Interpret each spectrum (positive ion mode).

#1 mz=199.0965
140.0470:100 "C7H8O3+•"; 95.0493:73 "C6H7O+ (C4H8O3 lost)"; 111.0806:56 "C7H11O+ (C3H4O3 lost)"; 181.0858:46 "C10H13O3+ (H2O lost)"; 139.0750:41 "C8H11O2+ (C2H4O2 lost)"; 135.0805:39 "C9H11O+ (CH2O2 + H2O lost)"; 141.0546:36 "C7H9O3+ (C3H6O lost)"; 93.0701:35 "C7H9+ (C3H6O4 lost)"; 123.0438:31 "C7H7O2+ (C3H8O2 lost)"; 153.0912:28 "C9H13O2+ (CH2O2 lost)"; 163.0755:25 "C10H11O2+ (2 H2O lost)"; 199.0963:24 "C10H15O4+ precursor"; 155.0705:23 "C8H11O3+ (C2H4O lost)"; 107.0855:22 "C8H11+ (C2H4O4 lost)"; 97.0649:19 "C6H9O+ (C4H6O3 lost)"; 121.0650:18 "C8H9O+ (C2H6O3 lost)"; 99.0442:13 "C5H7O2+ (C5H8O2 lost)"; 109.0650:12 "C7H9O+ (C3H6O3 lost)"
Ion C10H15O4+, likely [M+H]+ of C10H14O4; structure open. This scan alone may not settle the call. It comes off at 94 s.

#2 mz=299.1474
299.1468:100 "C13H24NaO6+ precursor"; 281.1364:19 "C13H22NaO5+ (H2O lost)"; 251.1262:9 "C12H20NaO4+ (CH4O2 lost)"; 197.0818:7 "C10H13O4+ (C3H11NaO2 lost)"; 232.9604:6; 56.0845:4
Ion formula probably C13H24NaO6+. It comes off at 107 s.

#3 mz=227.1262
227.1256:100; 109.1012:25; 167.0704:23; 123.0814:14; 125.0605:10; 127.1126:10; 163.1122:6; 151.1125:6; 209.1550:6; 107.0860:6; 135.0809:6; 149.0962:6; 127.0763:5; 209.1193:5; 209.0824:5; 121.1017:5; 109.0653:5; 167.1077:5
Small ions: 149.0962 C10H13O+, 109.1012 C8H13+, 107.0860 C8H11+. It comes off at 108 s.

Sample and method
Source: Homo sapiens
Acquired on: Q Exactive
Study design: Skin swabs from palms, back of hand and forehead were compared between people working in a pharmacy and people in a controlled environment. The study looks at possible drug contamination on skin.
Material: skin swab
Project: Pharm vs Control Skin study
